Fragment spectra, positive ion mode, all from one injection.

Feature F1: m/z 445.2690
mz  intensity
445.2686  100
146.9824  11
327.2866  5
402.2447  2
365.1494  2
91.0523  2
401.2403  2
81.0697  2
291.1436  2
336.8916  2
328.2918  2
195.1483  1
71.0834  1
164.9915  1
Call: Tentative composition C21H43NaO6P+. Observed at 2.9 min.

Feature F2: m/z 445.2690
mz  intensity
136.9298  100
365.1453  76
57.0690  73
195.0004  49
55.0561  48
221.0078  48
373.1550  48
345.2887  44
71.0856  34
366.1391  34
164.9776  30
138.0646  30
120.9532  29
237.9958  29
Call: Small ions: 71.0856 C5H11+, 57.0690 C4H9+. No confident formula. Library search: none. Observed at 2.9 min.

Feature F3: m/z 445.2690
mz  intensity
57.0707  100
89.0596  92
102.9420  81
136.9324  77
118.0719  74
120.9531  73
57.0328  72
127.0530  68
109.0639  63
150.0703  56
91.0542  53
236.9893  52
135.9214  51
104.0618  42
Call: Small ions: 91.0542 C7H7+, 89.0596 C4H9O2+, 57.0707 C4H9+, 57.0328 C3H5O+. No confident formula. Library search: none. Observed at 3.0 min.

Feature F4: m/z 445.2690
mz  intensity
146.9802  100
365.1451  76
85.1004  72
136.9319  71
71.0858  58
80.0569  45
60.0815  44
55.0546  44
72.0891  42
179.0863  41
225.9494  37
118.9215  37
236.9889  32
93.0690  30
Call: Small ions: 93.0690 C7H9+, 85.1004 C6H13+, 71.0858 C5H11+, 60.0815 C3H10N+, 55.0546 C4H7+. No confident formula. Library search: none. Observed at 3.0 min.

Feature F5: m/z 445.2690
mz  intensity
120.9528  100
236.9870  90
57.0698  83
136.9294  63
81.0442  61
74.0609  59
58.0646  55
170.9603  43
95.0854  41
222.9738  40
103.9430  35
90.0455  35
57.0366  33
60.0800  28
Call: Small ions: 95.0854 C7H11+, 81.0442 C4H5N2+, 60.0800 C3H10N+, 58.0646 C3H8N+, 57.0698 C4H9+. No confident formula. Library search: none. Observed at 3.0 min.

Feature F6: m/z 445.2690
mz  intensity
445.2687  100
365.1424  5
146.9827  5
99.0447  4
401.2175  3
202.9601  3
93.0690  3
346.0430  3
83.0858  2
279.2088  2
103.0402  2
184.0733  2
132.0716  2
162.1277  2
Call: Small ions: 162.1277 C11H16N+, 99.0447 C5H7O2+, 93.0690 C7H9+, 83.0858 C6H11+. No confident formula. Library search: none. Observed at 3.2 min.

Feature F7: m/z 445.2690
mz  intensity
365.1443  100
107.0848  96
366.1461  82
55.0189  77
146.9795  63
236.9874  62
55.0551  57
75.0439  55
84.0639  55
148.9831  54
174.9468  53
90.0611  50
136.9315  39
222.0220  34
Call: Tentative composition C25H37N2O5+. May be an in-source fragment. Some main peaks are unassigned, so the spectrum may be mixed. Observed at 3.2 min.

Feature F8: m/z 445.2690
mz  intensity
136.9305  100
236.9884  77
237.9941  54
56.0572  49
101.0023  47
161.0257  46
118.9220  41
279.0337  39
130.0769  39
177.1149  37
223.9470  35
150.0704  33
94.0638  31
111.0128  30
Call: Tentative composition C25H37N2O5+. May be an in-source fragment. Some main peaks are unassigned, so the spectrum may be mixed. Observed at 3.2 min.

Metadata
Species: Tunicata
MS platform: 6545 Q-TOF LC/MS
Study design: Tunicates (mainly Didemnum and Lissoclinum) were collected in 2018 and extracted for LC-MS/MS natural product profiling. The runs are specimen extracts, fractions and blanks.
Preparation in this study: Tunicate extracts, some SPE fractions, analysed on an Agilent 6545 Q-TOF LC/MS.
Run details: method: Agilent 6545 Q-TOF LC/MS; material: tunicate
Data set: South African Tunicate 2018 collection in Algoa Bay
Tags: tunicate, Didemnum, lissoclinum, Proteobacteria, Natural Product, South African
